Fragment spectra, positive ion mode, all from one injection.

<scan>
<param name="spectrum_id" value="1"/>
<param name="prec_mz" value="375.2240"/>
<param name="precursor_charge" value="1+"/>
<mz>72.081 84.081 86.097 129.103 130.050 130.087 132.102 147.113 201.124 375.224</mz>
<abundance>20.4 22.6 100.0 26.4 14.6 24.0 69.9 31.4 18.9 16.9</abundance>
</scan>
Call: Tentatively Asp-Lys-Ile, CCC(C)C(NC(=O)C(CCCCN)NC(=O)C(N)CC(=O)O)C(=O)O or a related isomer (C16H30N4O6, [M+H]+). Likely class: Polypeptides. (p = 0.51). RT = 39 s

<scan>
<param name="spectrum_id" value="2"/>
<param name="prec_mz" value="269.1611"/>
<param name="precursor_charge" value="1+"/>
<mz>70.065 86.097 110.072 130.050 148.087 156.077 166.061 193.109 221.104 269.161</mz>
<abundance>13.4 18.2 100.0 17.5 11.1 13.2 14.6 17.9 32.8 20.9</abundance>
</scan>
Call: Tentatively Histidinyl-Isoleucine, CCC(C)C(NC(=O)C(N)Cc1c[nH]cn1)C(=O)O or a related isomer (C12H20N4O3, [M+H]+). Likely class: Carboxylic acids and derivatives. (p = 0.55). RT = 39 s.
Structure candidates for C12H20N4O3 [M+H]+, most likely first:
  Histidinyl-Isoleucine, CCC(C)C(NC(=O)C(N)Cc1c[nH]cn1)C(=O)O, p=0.08
  Histidinyl-Leucine, CC(C)CC(NC(=O)C(N)Cc1c[nH]cn1)C(=O)O, p=0.06
  other, p=0.86

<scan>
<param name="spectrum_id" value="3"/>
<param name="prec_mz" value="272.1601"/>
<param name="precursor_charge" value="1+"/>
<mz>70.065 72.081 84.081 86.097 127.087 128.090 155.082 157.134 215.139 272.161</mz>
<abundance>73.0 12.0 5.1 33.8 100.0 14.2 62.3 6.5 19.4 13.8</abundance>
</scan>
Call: Peaks explained: 215.139 C10H19N2O3+, 155.082 C7H11N2O2+, 127.087 C6H11N2O+, 86.097 C5H12N+, 72.081 C4H10N+, 70.065 C4H8N+. Tentatively Gly-Pro-Val, CC(C)C(NC(=O)C1CCCN1C(=O)CN)C(=O)O or a related isomer (C12H21N3O4, [M+H]+). Likely class: Polypeptides. (p = 0.66). RT = 67 s.
Structure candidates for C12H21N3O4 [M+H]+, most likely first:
  Gly-Pro-Val, CC(C)C(NC(=O)C1CCCN1C(=O)CN)C(=O)O, p=0.66
  other, p=0.34

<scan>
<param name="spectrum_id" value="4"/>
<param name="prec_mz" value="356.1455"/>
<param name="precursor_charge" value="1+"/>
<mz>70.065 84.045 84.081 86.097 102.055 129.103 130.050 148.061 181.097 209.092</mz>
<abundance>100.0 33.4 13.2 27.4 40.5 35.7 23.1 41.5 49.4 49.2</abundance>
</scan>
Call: Ion C15H22N3O7+, likely [M+H]+ of C15H21N3O7; structure open. Likely class: Polypeptides. (p = 0.89). RT = 81 s.
Structure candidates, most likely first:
  O=C(O)CCC(NC(=O)C1CCCN1C(=O)C1CCC(=O)N1)C(=O)O as [M+H]+ (in silico), p=0.18
  Glu-Pro-Glu, NC(CCC(=O)O)C(=O)N1CCCC1C(=O)NC(CCC(=O)O)C(=O)O as [M+H-H2O]+, p=0.04
  other, p=0.78

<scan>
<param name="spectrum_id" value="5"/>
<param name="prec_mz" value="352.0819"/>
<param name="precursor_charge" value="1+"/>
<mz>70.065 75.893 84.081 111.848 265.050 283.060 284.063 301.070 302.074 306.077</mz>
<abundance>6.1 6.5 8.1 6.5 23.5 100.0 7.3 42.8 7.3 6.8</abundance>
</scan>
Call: Best ion formula, uncertain: C19H14NO6+. (p = 0.61). RT = 83 s.
Structure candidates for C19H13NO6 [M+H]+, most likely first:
  COC(=O)c1ccc(Oc2coc3cc(OCC#N)ccc3c2=O)cc1, p=0.24
  other, p=0.76

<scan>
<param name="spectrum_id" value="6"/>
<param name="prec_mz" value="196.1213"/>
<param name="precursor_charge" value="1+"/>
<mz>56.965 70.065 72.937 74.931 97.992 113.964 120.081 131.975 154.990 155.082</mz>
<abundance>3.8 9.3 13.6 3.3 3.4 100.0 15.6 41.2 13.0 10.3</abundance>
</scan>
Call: Small ions: 120.081 C8H10N+. RT = 108 s

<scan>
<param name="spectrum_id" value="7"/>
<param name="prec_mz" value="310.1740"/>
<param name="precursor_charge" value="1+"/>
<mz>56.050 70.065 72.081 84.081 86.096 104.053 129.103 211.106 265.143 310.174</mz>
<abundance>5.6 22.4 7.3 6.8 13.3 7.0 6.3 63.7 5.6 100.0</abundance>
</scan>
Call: Ion C13H25N3NaO4+, likely [M+Na]+ of C13H25N3O4; structure open. (p = 0.87). RT = 179 s.
Structure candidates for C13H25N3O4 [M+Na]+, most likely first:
  Gly-Ile-Val, CCC(C)C(NC(=O)CN)C(=O)NC(C(=O)O)C(C)C, p=0.12
  Gly-Leu-Val, CC(C)CC(NC(=O)CN)C(=O)NC(C(=O)O)C(C)C, p=0.04
  Ile-Gly-Val, CCC(C)C(N)C(=O)NCC(=O)NC(C(=O)O)C(C)C, p=0.03
  other, p=0.81

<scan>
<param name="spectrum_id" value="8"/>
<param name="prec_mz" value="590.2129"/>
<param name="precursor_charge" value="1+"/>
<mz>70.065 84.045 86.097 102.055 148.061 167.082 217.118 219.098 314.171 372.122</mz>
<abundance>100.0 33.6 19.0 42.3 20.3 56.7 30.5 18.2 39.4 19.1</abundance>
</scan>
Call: Ion C23H36N5O11S+, likely [M+H]+ of C23H35N5O11S; structure open. Likely class: Polypeptides. A better scan would help confirm this. (p = 0.88). RT = 181 s.
Structure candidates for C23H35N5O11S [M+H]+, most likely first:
  CSCCC(NC(=O)C1CCC(=O)N1)C(=O)NC(CCC(=O)O)C(=O)NC(C)C(=O)NC(CCC(=O)O)C(=O)O (in silico), p=0.18
  other, p=0.82

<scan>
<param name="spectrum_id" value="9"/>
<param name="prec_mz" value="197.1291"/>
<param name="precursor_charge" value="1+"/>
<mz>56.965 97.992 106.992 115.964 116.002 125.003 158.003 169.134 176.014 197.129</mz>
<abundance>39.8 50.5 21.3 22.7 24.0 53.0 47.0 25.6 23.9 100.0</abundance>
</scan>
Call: Best ion formula, uncertain: C10H17N2O2+. May be an in-source fragment. Some main peaks are unassigned, so the spectrum may be mixed. RT = 215 s

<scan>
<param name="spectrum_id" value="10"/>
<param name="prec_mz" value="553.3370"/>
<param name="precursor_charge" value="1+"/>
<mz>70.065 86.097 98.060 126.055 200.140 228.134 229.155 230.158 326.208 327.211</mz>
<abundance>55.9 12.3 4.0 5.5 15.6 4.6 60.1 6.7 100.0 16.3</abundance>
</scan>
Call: Tentatively CCC(C)C(NC(=O)C(N)CC(N)=O)C(=O)N1CCCC1C(=O)N1CCCC1C(=O)NC(CC(C)C)C(=O)O or a related isomer (C26H44N6O7, [M+H]+). Likely class: Polypeptides. (p = 0.53). RT = 266 s.
Structure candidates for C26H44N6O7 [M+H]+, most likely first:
  CCC(C)C(NC(=O)C(N)CC(N)=O)C(=O)N1CCCC1C(=O)N1CCCC1C(=O)NC(CC(C)C)C(=O)O, p=0.30
  CCC(C)C(NC(=O)C1CCCN1C(=O)C1CCCN1C(=O)C(NC(=O)C(N)CC(N)=O)C(C)CC)C(=O)O (in silico), p=0.10
  other, p=0.60

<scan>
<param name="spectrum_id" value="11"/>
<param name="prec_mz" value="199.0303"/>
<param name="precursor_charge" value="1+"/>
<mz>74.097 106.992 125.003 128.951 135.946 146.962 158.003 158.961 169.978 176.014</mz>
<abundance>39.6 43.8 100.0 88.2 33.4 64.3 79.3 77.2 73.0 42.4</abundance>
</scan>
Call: Probably not a sample metabolite as such: iron adduct ion, FeC7H13NO2+. (p = 0.97). RT = 298 s

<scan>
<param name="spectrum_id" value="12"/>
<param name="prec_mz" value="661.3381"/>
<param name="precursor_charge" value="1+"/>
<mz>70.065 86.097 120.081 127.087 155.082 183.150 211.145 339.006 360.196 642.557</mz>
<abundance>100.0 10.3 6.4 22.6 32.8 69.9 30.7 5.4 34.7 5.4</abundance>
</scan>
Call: Best ion formula, uncertain: C32H49N6O7S+. (p = 0.54). RT = 300 s

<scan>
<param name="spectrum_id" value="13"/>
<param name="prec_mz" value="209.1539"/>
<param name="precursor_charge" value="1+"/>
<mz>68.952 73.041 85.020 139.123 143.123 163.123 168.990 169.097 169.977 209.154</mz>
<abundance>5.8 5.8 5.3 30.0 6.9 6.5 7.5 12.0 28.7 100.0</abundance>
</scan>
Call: Small ions: 163.123 C10H15N2+, 139.123 C8H15N2+. RT = 380 s

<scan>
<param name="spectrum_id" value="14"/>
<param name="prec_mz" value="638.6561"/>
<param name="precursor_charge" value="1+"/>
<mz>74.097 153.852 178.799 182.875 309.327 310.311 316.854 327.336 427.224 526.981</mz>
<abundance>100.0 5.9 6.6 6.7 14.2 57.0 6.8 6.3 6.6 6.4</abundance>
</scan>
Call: Tentative formulas, best first: C40H84N3O2+, score 0.20. Small ions: 74.097 C4H12N+. RT = 399 s

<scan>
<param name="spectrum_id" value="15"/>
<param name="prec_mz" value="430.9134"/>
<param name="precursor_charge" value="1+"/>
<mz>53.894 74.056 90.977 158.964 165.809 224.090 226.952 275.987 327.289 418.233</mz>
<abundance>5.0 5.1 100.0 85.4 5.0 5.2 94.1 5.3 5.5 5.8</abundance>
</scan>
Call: Probably not a sample metabolite as such: salt cluster ion, C6H6O12Na7+. (p = 0.84). RT = 415 s

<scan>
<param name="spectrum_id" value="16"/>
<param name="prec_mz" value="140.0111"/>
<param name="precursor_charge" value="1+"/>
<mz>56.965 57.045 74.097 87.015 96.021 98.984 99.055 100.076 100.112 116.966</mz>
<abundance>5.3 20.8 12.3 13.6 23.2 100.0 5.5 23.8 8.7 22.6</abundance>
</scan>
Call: Precursor loses CO2 to 96.021. RT = 532 s

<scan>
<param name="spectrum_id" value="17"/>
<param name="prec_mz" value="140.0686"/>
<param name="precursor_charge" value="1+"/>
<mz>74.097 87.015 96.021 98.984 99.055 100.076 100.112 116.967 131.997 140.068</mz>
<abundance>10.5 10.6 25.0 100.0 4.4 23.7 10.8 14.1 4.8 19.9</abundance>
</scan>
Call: Small ions: 100.076 C5H10NO+. RT = 533 s

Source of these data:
Source: Staphylococcus aureus
Instrument: Q Exactive
Preparation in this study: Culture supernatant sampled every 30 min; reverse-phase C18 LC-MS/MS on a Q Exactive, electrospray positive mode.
Material: culture supernatant
Method: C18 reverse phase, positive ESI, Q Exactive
Time: 210 min
Medium: cation-adjusted Mueller-Hinton broth
Strain: USA300
Data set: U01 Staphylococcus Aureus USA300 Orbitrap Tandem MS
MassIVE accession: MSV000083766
